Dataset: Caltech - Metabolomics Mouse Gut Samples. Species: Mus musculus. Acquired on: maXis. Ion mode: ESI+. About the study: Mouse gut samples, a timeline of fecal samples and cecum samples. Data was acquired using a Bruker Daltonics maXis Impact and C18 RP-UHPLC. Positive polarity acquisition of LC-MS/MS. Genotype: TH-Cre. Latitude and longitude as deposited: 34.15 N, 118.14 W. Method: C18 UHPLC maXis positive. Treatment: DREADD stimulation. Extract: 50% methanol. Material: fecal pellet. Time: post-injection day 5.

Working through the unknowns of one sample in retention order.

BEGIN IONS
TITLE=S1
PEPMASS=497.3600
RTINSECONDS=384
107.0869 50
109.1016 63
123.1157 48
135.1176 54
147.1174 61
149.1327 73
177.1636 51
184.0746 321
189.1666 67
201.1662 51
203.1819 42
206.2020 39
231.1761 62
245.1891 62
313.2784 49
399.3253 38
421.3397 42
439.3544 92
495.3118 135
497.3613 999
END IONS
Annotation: Fragments with one fitting formula: 149.1327 C11H17+, 147.1174 C11H15+, 135.1176 C10H15+, 109.1016 C8H13+, 107.0869 C8H11+. Formula: undetermined. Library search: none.

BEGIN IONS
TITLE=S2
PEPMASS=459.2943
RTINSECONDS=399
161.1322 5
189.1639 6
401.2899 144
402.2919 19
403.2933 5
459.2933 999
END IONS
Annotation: Ion C22H44NaO8+, likely [M+Na]+ of C22H44O8; structure open.
Candidates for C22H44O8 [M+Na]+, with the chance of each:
  CCCCCCCCCCOCCOCCOCCOCCOCCOCC(=O)O 45%
  something else 55%
Peaks:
  459.2933 C22H44NaO8+ (precursor)
  401.2899 C20H42NaO6+

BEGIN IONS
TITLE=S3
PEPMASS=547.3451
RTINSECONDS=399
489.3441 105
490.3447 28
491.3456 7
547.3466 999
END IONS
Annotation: Ion C26H52NaO10+, likely [M+Na]+ of C26H52O10; structure open. This scan alone may not settle the call.
Candidates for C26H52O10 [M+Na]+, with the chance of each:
  CCCCCCCCCCOCCOCCOCCOCCOCCOCCOCCOCC(=O)O 33%
  something else 67%

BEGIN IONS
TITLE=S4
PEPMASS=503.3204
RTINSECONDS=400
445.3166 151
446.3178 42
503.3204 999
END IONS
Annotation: Ion formula probably C24H48NaO9+.
Candidates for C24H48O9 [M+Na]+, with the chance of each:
  CCCCCCCCCCOCCOCCOCCOCCOCCOCCOCC(=O)O 43%
  something else 57%
Peaks:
  503.3204 C24H48NaO9+ (precursor)
  445.3166 C22H46NaO7+

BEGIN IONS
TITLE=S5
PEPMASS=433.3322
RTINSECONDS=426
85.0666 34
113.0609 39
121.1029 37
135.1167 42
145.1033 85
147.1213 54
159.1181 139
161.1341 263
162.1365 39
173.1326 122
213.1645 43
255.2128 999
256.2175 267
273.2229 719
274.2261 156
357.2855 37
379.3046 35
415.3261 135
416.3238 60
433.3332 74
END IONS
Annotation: Ion formula probably C27H45O4+. The call may need more than this one scan.
Candidates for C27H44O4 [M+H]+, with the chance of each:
  Gitogenin, CC1CCC2(OC1)OC1CC3C4CCC5CC(O)C(O)CC5(C)C4CCC3(C)C1C2C 13%
  CC1CCC2(OC1)OC1CC3C4CCC5C(O)C(O)CCC5(C)C4CCC3(C)C1C2C 8%
  5beta-spirostan-1beta,3alpha-diol, CC1CCC2(OC1)OC1CC3C4CCC5CC(O)CC(O)C5(C)C4CCC3(C)C1C2C 5%
  Chlorogenin, CC1CCC2(OC1)OC1CC3C4CC(O)C5CC(O)CCC5(C)C4CCC3(C)C1C2C 3%
  something else 71%
Peaks:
  433.3332 C27H45O4+ (precursor)
  273.2229 C19H29O+
  255.2128 C19H27+
  213.1645 C16H21+
  161.1341 C12H17+
  159.1181 C12H15+

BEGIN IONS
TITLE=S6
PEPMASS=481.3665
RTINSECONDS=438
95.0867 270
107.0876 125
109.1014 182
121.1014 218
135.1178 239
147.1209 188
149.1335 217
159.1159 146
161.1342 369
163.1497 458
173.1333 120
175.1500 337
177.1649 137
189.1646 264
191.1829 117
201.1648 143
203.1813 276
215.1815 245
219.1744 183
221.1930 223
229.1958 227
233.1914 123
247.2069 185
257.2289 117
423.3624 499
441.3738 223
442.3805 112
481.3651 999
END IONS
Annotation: Fragments with one fitting formula: 173.1333 C13H17+, 163.1497 C12H19+, 161.1342 C12H17+, 149.1335 C11H17+, 135.1178 C10H15+, 121.1014 C9H13+, 109.1014 C8H13+, 95.0867 C7H11+. Ranked ion formulas (unconfirmed): C30H50NaO3+, score 0.24. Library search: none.

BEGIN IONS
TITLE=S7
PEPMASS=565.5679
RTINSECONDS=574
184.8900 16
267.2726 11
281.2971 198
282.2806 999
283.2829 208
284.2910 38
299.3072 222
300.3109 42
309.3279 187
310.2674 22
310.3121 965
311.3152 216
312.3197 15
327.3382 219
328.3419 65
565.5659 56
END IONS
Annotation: Likely N-[2-(hexadecanoylamino)ethyl]octadecanamide, CCCCCCCCCCCCCCCCCC(=O)NCCNC(=O)CCCCCCCCCCCCCCC or a close isomer (C36H72N2O2, [M+H]+). Class: Fatty Acyls.
Candidates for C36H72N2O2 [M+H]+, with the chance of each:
  N-[2-(hexadecanoylamino)ethyl]octadecanamide, CCCCCCCCCCCCCCCCCC(=O)NCCNC(=O)CCCCCCCCCCCCCCC 73%
  something else 27%
Peaks:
  565.5659 C36H73N2O2+ (precursor)
  327.3382 C20H43N2O+
  310.3121 C20H40NO+
  309.3279 C20H41N2+
  299.3072 C18H39N2O+
  282.2806 C18H36NO+
  281.2971 C18H37N2+

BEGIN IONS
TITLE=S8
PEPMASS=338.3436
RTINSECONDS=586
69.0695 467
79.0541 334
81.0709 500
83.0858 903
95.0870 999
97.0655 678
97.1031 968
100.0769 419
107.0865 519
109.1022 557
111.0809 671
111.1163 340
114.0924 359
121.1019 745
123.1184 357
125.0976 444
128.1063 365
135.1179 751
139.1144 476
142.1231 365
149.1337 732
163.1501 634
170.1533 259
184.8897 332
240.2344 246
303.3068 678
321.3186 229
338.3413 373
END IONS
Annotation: Ion C22H44NO+, likely [M+H]+ of C22H43NO; structure open.
Peaks:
  338.3413 C22H44NO+ (precursor)
  321.3186 C22H41O+
  303.3068 C22H39+
  240.2344 C15H30NO+
  163.1501 C12H19+
  149.1337 C11H17+
  142.1231 C8H16NO+
  135.1179 C10H15+
  125.0976 C8H13O+
  123.1184 C9H15+
  121.1019 C9H13+
  114.0924 C6H12NO+
  111.0809 C7H11O+
  109.1022 C8H13+
  107.0865 C8H11+
  100.0769 C5H10NO+
  97.0655 C6H9O+
  95.0870 C7H11+
  83.0858 C6H11+
  81.0709 C6H9+
  79.0541 C6H7+
  69.0695 C5H9+
